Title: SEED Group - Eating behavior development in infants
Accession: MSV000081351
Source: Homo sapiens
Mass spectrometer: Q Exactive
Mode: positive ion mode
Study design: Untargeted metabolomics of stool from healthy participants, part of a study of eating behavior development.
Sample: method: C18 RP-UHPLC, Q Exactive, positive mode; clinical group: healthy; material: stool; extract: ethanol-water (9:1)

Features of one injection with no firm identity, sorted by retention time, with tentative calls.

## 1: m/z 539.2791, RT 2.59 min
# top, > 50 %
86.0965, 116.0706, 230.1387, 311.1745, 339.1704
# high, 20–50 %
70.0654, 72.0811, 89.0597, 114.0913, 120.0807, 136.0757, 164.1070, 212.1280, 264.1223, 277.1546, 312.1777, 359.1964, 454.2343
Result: Fragments with one fitting formula: 164.1070 C10H14NO+, 136.0757 C8H10NO+, 116.0706 C5H10NO2+, 114.0913 C6H12NO+, 89.0597 C4H9O2+, 86.0965 C5H12N+, 72.0811 C4H10N+, 70.0654 C4H8N+. Commonly read as 136.0757 (tyrosine immonium), 89.0597 (polyethylene glycol unit), 86.0965 (leucine or isoleucine immonium), though other structures fit. Tentative formulas, best first: C27H43N2O7S+ (96% of fragment height). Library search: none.

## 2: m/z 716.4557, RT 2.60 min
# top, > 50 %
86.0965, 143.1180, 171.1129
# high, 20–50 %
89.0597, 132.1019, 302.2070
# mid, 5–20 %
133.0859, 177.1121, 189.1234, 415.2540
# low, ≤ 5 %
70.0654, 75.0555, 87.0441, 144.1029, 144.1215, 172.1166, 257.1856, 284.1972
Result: Fragments with one fitting formula: 143.1180 C7H15N2O+, 132.1019 C6H14NO2+, 89.0597 C4H9O2+, 86.0965 C5H12N+. Commonly read as 89.0597 (polyethylene glycol unit), 86.0965 (leucine or isoleucine immonium), though other structures fit. No confident formula. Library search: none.

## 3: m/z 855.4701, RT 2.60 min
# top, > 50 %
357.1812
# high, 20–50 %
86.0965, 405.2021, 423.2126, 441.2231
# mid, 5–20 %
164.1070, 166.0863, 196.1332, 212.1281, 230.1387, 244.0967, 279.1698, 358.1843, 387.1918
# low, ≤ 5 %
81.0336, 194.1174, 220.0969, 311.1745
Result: Fragments with one fitting formula: 164.1070 C10H14NO+, 86.0965 C5H12N+. Commonly read as 86.0965 (leucine or isoleucine immonium), though other structures fit. No confident formula. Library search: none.

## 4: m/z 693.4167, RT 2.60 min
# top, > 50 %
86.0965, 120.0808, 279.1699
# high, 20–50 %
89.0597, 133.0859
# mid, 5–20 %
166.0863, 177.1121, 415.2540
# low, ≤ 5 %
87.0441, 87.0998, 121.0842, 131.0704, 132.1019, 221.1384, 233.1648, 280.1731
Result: Fragments with one fitting formula: 120.0808 C8H10N+, 89.0597 C4H9O2+, 86.0965 C5H12N+. Commonly read as 120.0808 (phenylalanine immonium), 89.0597 (polyethylene glycol unit), 86.0965 (leucine or isoleucine immonium), though other structures fit. Tentative formulas, best first: C33H61N2O13+ (91% of fragment height). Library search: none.

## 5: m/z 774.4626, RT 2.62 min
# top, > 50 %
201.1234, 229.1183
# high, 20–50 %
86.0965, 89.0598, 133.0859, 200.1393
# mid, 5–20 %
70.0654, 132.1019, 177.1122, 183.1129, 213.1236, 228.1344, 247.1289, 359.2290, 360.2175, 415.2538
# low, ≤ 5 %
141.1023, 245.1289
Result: Fragments with one fitting formula: 132.1019 C6H14NO2+, 89.0598 C4H9O2+, 86.0965 C5H12N+, 70.0654 C4H8N+. Commonly read as 89.0598 (polyethylene glycol unit), 86.0965 (leucine or isoleucine immonium), though other structures fit. No confident formula. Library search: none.

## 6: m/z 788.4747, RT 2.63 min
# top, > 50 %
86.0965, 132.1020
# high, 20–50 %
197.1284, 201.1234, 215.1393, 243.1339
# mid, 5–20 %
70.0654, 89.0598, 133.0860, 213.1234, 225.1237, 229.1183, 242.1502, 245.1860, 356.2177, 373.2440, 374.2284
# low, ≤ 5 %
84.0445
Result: Fragments with one fitting formula: 132.1020 C6H14NO2+, 89.0598 C4H9O2+, 86.0965 C5H12N+, 70.0654 C4H8N+. Commonly read as 86.0965 (leucine or isoleucine immonium), though other structures fit. No confident formula. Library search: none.

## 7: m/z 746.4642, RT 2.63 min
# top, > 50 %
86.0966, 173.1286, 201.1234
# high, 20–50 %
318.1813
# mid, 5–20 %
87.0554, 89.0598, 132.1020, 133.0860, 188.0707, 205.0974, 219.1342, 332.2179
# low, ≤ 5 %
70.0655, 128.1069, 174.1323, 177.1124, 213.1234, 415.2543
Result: Fragments with one fitting formula: 173.1286 C8H17N2O2+, 132.1020 C6H14NO2+, 89.0598 C4H9O2+, 87.0554 C3H7N2O+, 86.0966 C5H12N+. Commonly read as 89.0598 (polyethylene glycol unit), 86.0966 (leucine or isoleucine immonium), though other structures fit. No confident formula. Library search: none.

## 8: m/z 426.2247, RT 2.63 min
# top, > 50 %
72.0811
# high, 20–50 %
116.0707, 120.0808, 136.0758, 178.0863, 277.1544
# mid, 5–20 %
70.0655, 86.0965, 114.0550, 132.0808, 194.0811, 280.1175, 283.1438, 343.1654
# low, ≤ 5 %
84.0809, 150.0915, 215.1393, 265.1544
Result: Fragments with one fitting formula: 136.0758 C8H10NO+, 132.0808 C9H10N+, 120.0808 C8H10N+, 116.0707 C5H10NO2+, 114.0550 C5H8NO2+, 86.0965 C5H12N+, 72.0811 C4H10N+, 70.0655 C4H8N+. Commonly read as 136.0758 (tyrosine immonium), 120.0808 (phenylalanine immonium), though other structures fit. No confident formula. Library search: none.

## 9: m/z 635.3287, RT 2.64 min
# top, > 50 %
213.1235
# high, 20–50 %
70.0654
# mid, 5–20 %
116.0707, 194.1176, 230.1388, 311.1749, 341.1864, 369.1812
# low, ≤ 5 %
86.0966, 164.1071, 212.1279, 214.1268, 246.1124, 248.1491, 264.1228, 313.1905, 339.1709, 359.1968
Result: Ion C31H47N4O10+, likely [M+H]+ of C31H46N4O10; structure open.
Possible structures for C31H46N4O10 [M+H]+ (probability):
- CC(C)CC(NCC(=O)C(O)C(O)C(O)CO)C(=O)NC(Cc1ccccc1)C(=O)N1CCCC1C(=O)N1CCCC1C(=O)O (in silico) 11%
- not listed 89%

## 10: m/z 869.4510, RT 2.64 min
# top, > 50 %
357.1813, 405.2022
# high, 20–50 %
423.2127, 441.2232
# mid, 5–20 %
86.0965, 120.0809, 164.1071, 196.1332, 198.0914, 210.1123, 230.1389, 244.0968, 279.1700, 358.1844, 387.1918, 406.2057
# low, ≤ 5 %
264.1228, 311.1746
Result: Fragments with one fitting formula: 164.1071 C10H14NO+, 120.0809 C8H10N+, 86.0965 C5H12N+. Commonly read as 120.0809 (phenylalanine immonium), 86.0965 (leucine or isoleucine immonium), though other structures fit. No confident formula. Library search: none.

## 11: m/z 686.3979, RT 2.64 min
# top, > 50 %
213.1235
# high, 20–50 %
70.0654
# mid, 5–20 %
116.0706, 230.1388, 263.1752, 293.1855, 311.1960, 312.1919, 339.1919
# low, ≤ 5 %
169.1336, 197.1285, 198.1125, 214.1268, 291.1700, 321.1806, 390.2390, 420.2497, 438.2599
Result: Fragments with one fitting formula: 116.0706 C5H10NO2+, 70.0654 C4H8N+. Commonly read as 70.0654 (proline immonium), though other structures fit. No confident formula. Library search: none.

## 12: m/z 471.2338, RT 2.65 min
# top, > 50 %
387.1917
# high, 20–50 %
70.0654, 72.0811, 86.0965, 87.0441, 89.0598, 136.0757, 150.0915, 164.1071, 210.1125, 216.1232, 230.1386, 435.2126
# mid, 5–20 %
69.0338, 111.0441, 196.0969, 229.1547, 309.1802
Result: Losses from the precursor: 2 H2O to 435.2126, C6H10O5 to 309.1802. Fragments with one fitting formula: 164.1071 C10H14NO+, 150.0915 C9H12NO+, 136.0757 C8H10NO+, 89.0598 C4H9O2+, 87.0441 C4H7O2+, 86.0965 C5H12N+, 72.0811 C4H10N+, 70.0654 C4H8N+. Commonly read as 136.0757 (tyrosine immonium), 89.0598 (polyethylene glycol unit), 86.0965 (leucine or isoleucine immonium), though other structures fit. Tentative formulas, best first: C22H35N2O9+ (100% of fragment height). Top candidate: [M+H]+ of C22H34N2O9. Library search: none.

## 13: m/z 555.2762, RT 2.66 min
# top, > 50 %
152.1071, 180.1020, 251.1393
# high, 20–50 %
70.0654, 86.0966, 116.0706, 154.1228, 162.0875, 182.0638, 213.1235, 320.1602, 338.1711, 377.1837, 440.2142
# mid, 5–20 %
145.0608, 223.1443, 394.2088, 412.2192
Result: Fragments with one fitting formula: 154.1228 C9H16NO+, 152.1071 C9H14NO+, 145.0608 C5H9N2O3+, 116.0706 C5H10NO2+, 86.0966 C5H12N+, 70.0654 C4H8N+. Commonly read as 86.0966 (leucine or isoleucine immonium), 70.0654 (proline immonium), though other structures fit. No confident formula. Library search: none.

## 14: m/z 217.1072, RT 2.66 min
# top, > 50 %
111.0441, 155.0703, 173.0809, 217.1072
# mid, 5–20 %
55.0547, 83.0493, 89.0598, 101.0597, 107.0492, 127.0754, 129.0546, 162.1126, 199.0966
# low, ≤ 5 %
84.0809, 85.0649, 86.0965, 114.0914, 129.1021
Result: [M+H]+ of C10H16O5; best candidate, uncertain: Lactone G (AA-DEG), O=C1CCCCC(=O)OCCOCCO1.
Possible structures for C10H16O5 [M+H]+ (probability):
- Lactone G (AA-DEG), O=C1CCCCC(=O)OCCOCCO1 61%
- not listed 39%

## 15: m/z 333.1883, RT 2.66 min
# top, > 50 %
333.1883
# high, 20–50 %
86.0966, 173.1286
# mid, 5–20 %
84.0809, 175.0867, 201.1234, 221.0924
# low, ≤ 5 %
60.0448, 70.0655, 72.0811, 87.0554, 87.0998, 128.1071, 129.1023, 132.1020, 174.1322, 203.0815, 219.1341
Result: Fragments with one fitting formula: 173.1286 C8H17N2O2+, 132.1020 C6H14NO2+, 129.1023 C6H13N2O+, 87.0554 C3H7N2O+, 86.0966 C5H12N+, 84.0809 C5H10N+, 70.0655 C4H8N+, 60.0448 C2H6NO+. Commonly read as 86.0966 (leucine or isoleucine immonium), 84.0809 (lysine or pipecolate immonium), though other structures fit. Tentative formulas, best first: C12H25N6O5+ (92% of fragment height). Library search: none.

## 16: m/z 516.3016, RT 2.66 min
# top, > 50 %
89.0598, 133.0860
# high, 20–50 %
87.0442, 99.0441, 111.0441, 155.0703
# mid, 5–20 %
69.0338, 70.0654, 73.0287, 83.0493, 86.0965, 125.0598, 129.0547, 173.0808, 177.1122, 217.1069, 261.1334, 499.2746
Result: Ion formula probably C22H46NO12+.
Possible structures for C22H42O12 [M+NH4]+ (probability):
- OCCOCCOCCOCCOC1COC2C(OCCOCCOCCOCCO)COC12 28%
- O=C(CCCCC(=O)OCCOCCOCCOCCO)OCCOCCOCCOCCO 6%
- OCCOCCOCCOCCOCCOC1COC2C(OCCOCCOCCO)COC12 (in silico) 3%
- not listed 63%

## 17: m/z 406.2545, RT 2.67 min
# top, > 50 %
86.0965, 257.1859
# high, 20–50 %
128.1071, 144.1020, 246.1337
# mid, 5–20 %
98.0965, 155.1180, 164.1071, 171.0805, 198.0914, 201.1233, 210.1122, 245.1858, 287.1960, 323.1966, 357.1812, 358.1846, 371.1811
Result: Ion formula probably C18H36N3O7+.

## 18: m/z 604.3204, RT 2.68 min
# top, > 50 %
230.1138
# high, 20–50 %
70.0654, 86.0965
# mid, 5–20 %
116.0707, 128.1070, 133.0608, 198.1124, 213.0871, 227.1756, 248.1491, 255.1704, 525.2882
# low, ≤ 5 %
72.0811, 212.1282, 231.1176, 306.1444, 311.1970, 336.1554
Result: Ion formula probably C26H46N5O11+.

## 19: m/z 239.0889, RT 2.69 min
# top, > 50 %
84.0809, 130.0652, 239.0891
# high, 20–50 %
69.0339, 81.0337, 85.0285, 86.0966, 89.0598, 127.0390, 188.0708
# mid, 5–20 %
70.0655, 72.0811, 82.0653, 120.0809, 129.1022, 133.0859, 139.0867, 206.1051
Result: Fragments with one fitting formula: 130.0652 C9H8N+, 127.0390 C6H7O3+, 89.0598 C4H9O2+, 86.0966 C5H12N+, 85.0285 C4H5O2+, 84.0809 C5H10N+, 81.0337 C5H5O+, 69.0339 C4H5O+. Commonly read as 130.0652 (indole methylene), 89.0598 (polyethylene glycol unit), 86.0966 (leucine or isoleucine immonium), though other structures fit. No confident formula. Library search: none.

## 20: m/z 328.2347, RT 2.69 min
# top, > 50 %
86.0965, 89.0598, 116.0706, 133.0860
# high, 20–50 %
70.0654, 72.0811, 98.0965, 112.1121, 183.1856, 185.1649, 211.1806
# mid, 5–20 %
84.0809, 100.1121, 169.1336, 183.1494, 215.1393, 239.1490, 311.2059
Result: Ion formula probably C14H34NO7+. A better scan would help confirm this.

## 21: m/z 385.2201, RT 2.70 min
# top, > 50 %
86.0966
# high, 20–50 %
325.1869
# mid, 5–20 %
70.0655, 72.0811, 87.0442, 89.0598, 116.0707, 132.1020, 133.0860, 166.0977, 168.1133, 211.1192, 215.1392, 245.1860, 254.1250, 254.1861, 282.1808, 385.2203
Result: Ion formula probably C16H29N6O5+.

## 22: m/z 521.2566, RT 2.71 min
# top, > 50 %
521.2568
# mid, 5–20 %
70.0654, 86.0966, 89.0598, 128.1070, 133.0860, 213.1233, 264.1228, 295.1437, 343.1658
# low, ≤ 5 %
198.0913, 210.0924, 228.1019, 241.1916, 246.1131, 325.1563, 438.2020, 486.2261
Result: Fragments with one fitting formula: 128.1070 C7H14NO+, 89.0598 C4H9O2+, 86.0966 C5H12N+, 70.0654 C4H8N+. Commonly read as 89.0598 (polyethylene glycol unit), 86.0966 (leucine or isoleucine immonium), 70.0654 (proline immonium), though other structures fit. No confident formula. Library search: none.

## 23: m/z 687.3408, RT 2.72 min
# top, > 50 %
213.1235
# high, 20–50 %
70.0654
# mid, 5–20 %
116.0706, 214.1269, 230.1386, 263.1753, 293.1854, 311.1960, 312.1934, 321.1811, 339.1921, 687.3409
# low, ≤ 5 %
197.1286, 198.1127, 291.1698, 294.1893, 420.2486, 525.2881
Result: Fragments with one fitting formula: 116.0706 C5H10NO2+, 70.0654 C4H8N+. Commonly read as 70.0654 (proline immonium), though other structures fit. No confident formula. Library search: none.

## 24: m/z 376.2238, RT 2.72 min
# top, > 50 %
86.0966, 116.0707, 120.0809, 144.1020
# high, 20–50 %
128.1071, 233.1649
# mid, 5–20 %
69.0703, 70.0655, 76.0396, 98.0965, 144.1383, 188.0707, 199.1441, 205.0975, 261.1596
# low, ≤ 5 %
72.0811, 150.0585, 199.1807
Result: [M+H]+ of C20H29N3O4; a weak lead is Ile-Phe-Pro, CCC(C)C(N)C(=O)NC(Cc1ccccc1)C(=O)N1CCCC1C(=O)O or something close to it.

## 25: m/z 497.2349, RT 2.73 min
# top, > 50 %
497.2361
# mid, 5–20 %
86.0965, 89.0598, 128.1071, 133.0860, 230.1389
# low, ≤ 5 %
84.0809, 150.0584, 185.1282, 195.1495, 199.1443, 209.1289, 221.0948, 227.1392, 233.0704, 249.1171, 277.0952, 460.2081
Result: Fragments with one fitting formula: 128.1071 C7H14NO+, 89.0598 C4H9O2+, 86.0965 C5H12N+, 84.0809 C5H10N+. Commonly read as 89.0598 (polyethylene glycol unit), 86.0965 (leucine or isoleucine immonium), 84.0809 (lysine or pipecolate immonium), though other structures fit. No confident formula. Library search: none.
